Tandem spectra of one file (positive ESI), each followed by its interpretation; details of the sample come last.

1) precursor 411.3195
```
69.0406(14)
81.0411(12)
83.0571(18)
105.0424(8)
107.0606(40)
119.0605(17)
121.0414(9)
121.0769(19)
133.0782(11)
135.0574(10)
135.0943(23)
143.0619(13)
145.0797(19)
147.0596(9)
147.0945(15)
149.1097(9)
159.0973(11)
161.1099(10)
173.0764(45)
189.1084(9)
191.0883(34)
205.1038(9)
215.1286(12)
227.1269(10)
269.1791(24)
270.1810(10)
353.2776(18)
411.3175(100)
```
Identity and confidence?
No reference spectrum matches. No formula scored well. Fragments with one fitting formula: 119.0605 C7H7N2+, 107.0606 C6H7N2+. Retention time: 6.5 min.

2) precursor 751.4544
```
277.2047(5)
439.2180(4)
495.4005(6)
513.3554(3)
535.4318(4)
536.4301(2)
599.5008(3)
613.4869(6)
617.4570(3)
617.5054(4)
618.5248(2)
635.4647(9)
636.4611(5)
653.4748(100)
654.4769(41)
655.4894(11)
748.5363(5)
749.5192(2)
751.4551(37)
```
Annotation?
Tentative composition C39H69NaO10P+. Another ion of the same compound would help confirm this. (p = 0.63). Retention time: 6.5 min.
Assigned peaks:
751.4551 C39H69NaO10P+ precursor
655.4894 C39H68NaO6+ (HO4P lost)
653.4748 C39H66NaO6+ (H3PO4 lost)

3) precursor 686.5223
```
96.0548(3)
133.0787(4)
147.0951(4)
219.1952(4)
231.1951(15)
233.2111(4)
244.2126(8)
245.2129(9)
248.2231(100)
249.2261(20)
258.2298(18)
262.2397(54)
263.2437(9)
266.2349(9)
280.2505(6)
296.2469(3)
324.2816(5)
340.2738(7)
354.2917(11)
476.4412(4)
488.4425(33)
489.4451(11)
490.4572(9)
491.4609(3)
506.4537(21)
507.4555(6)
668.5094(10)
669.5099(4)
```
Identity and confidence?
Likely the lipid HexCer 32:2;O3 (C38H71NO9, [M+H]+). This scan alone may not settle the call. (p = 0.81). Retention time: 6.5 min.
Assigned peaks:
668.5094 C38H70NO8+ (H2O lost)
354.2917 C25H38O+•
248.2231 C13H30NO3+
231.1951 C13H27O3+
219.1952 C12H27O3+

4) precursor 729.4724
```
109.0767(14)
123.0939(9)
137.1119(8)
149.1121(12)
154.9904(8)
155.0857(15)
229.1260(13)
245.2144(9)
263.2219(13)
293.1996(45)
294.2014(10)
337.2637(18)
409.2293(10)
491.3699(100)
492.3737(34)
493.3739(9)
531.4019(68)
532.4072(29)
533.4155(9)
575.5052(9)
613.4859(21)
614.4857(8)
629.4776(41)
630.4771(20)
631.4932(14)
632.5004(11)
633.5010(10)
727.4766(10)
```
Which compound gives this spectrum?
Tentative composition C39H70O10P+. Another ion of the same compound would help confirm this. Retention time: 6.6 min.

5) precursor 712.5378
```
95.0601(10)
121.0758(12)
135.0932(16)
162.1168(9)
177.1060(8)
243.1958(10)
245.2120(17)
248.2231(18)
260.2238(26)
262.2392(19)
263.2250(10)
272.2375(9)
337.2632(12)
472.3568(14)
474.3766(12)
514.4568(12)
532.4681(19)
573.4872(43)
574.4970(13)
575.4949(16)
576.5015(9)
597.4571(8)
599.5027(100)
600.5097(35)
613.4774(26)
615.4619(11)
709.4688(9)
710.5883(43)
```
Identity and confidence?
Likely the lipid HexCer 34:3;O3 (C40H73NO9, [M+H]+). This scan alone may not settle the call. (p = 0.75). Retention time: 6.6 min.
Assigned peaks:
615.4619 C38H63O6+ (C2H11NO3 lost)
600.5097 C39H68O4+•
599.5027 C39H67O4+
576.5015 C36H66NO4+
574.4970 C37H66O4+•
573.4872 C37H65O4+
474.3766 C26H52NO6+
272.2375 C19H30N+
263.2250 C17H29NO+•
248.2231 C13H30NO3+
245.2120 C14H29O3+
243.1958 C14H27O3+

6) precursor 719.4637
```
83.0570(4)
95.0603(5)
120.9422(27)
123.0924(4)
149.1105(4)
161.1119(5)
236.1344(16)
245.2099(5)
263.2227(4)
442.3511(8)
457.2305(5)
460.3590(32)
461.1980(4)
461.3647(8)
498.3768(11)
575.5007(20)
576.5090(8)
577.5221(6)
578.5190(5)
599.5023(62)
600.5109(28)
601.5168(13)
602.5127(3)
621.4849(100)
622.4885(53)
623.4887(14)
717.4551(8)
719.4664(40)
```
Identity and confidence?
Tentatively the lipid PA 36:4 (C39H69O8P, [M+Na]+). (p = 0.53). Retention time: 6.6 min.
Assigned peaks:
719.4664 C39H69NaO8P+ precursor
621.4849 C39H66NaO4+ (H3PO4 lost)
599.5023 C37H68NaO4+
577.5221 C37H69O4+
457.2305 C21H39NaO7P+
245.2099 C14H29O3+

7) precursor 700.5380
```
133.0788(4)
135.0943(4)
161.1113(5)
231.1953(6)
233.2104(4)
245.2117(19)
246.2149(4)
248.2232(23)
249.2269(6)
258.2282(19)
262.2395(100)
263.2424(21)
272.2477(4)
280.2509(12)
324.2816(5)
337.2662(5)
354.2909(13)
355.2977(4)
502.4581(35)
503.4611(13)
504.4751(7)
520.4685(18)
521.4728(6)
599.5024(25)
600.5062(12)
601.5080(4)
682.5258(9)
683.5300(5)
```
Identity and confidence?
Tentative composition C39H74NO9+. Retention time: 6.7 min.

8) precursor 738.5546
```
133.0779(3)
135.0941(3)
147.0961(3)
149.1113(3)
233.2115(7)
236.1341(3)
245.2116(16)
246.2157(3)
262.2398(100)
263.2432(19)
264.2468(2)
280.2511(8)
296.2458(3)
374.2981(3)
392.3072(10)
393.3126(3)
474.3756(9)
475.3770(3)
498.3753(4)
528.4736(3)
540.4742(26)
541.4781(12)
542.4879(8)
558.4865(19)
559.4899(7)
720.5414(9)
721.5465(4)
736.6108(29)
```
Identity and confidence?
Tentative composition C42H76NO9+. This scan alone may not settle the call. Retention time: 6.7 min.

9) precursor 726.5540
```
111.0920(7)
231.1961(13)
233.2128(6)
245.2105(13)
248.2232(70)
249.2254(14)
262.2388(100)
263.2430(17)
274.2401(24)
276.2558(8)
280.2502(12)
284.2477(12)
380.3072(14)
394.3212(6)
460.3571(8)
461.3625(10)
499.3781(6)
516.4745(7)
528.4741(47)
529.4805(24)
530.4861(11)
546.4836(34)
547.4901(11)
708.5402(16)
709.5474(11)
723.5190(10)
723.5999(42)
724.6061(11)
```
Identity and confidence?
Likely the lipid HexCer 35:3;O3 (C41H75NO9, [M+H]+). (p = 0.81). Retention time: 6.8 min.
Assigned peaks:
709.5474 C41H75NO8+•
708.5402 C41H74NO8+ (H2O lost)
547.4901 C39H63O+
529.4805 C32H65O5+
461.3625 C29H49O4+
380.3072 C27H40O+•
262.2388 C14H32NO3+
248.2232 C13H30NO3+
245.2105 C14H29O3+
231.1961 C13H27O3+

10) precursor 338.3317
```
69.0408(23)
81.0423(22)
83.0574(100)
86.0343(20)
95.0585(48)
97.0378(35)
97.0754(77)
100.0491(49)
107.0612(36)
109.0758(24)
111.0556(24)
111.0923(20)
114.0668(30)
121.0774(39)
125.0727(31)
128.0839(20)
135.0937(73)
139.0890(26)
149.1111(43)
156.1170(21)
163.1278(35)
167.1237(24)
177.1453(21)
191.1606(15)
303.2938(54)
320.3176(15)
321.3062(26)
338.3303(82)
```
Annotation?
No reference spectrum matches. No formula scored well. Precursor loses H2O + NH3 to 303.2938. Fragments with one fitting formula: 111.0923 C6H11N2+, 111.0556 C5H7N2O+, 109.0758 C6H9N2+, 97.0754 C5H9N2+. Retention time: 6.8 min.

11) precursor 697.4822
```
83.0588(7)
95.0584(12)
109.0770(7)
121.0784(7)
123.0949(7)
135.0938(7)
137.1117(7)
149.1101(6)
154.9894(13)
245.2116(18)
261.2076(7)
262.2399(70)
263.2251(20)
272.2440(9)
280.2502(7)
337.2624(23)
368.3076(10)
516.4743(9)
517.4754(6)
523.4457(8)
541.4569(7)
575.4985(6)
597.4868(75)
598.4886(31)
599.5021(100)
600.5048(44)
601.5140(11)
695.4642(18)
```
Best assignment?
C39H70O8P+; most likely C39H69O8P as [M+H]+. No structure assigned. Retention time: 6.9 min.

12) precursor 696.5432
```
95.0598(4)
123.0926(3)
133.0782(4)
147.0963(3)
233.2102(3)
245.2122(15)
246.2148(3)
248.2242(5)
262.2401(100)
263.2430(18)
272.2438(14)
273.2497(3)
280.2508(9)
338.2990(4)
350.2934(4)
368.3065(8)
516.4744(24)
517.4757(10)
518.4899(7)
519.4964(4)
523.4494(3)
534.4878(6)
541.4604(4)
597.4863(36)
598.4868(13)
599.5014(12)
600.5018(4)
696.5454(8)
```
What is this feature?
Tentative composition C40H74NO8+. Another ion of the same compound would help confirm this. Retention time: 6.9 min.

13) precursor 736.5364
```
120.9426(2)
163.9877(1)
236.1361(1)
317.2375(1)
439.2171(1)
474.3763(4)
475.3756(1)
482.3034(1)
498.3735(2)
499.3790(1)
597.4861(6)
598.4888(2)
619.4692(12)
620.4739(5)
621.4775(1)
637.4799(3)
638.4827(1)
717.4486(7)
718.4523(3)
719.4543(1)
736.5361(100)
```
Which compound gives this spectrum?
Tentatively the lipid HexCer 34:2;O3 (C40H75NO9, [M+Na]+). Another ion of the same compound would help confirm this. (p = 0.70). Retention time: 6.9 min.
Assigned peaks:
736.5361 C40H75NNaO9+ precursor
474.3763 C26H52NO6+

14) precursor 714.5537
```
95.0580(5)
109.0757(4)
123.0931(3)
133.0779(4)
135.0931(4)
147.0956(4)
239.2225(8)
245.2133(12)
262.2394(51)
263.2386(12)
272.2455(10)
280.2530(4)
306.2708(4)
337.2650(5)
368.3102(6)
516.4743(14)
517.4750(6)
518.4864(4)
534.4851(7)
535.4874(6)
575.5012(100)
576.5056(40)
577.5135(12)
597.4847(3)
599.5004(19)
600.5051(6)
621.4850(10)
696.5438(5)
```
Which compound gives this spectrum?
Tentatively the lipid HexCer 34:2;O3 (C40H75NO9, [M+H]+). (p = 0.52). Retention time: 7.0 min.
Assigned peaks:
696.5438 C40H74NO8+ (H2O lost)
599.5004 C39H67O4+
575.5012 C37H67O4+
535.4874 C38H63O+
534.4851 C34H64NO3+
245.2133 C17H27N+•

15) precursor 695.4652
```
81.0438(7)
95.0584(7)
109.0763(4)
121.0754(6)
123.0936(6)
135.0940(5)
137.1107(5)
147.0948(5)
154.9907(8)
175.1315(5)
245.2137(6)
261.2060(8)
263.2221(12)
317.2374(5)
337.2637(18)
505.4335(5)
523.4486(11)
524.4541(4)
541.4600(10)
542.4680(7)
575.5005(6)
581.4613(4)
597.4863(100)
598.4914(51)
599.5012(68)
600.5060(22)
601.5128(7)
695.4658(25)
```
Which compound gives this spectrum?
Tentative composition C39H68O8P+. (p = 0.60). Retention time: 7.1 min.
Assigned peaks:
695.4658 C39H68O8P+ precursor
599.5012 C39H67O4+ (HO4P lost)
597.4863 C39H65O4+ (H3PO4 lost)
575.5005 C37H67O4+
541.4600 C36H61O3+
263.2221 C14H31O4+
261.2060 C14H29O4+

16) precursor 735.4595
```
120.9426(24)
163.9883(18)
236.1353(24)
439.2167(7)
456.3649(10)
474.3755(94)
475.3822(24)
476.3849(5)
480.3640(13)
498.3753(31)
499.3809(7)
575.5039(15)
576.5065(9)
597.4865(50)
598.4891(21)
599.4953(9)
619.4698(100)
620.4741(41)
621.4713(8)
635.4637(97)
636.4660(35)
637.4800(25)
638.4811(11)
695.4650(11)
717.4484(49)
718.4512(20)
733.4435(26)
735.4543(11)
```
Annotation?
Tentative composition C39H69NaO9P+. This scan alone may not settle the call. Retention time: 7.1 min.

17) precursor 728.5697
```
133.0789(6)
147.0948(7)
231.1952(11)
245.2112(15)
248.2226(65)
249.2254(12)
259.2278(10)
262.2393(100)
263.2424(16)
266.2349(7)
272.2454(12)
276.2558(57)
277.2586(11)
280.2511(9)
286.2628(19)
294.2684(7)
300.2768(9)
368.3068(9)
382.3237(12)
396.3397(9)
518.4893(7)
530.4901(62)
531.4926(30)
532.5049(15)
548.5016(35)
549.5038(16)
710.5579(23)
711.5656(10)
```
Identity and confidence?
Tentative composition C41H78NO9+. (p = 0.77). Retention time: 7.1 min.
Assigned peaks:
710.5579 C41H76NO8+ (H2O lost)
548.5016 C35H66NO3+
382.3237 C27H42O+•
259.2278 C15H31O3+
248.2226 C13H30NO3+
245.2112 C14H29O3+
231.1952 C13H27O3+

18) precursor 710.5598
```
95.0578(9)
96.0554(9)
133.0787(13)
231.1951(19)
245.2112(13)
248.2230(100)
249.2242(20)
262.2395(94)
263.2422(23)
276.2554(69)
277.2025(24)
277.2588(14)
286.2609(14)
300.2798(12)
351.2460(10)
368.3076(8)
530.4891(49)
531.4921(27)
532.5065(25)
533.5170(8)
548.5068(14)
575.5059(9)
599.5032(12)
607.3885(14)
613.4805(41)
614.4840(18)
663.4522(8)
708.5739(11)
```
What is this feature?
Tentative composition C41H76NO8+. (p = 0.58). Retention time: 7.1 min.
Assigned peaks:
613.4805 C39H65O5+ (C2H11NO3 lost)
599.5032 C39H67O4+
548.5068 C35H66NO3+
532.5065 C35H66NO2+
531.4921 C39H63+
300.2798 C22H36+•
277.2025 C14H29O5+
248.2230 C13H30NO3+
245.2112 C14H29O3+
231.1951 C13H27O3+

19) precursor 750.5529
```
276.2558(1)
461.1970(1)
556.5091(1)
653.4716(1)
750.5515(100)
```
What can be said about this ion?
C41H77NNaO9+; most likely C41H77NO9 as [M+Na]+. No structure assigned. This scan alone may not settle the call. (p = 0.83). Retention time: 7.1 min.

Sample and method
Species: Scutiger ellisii
Mass spectrometer: impact HD
Setting: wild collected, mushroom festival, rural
Material: mushroom fruiting body tissue
Extract: methanol
Title: Mount Pisgah Mushrooms 2019 Samples
Repository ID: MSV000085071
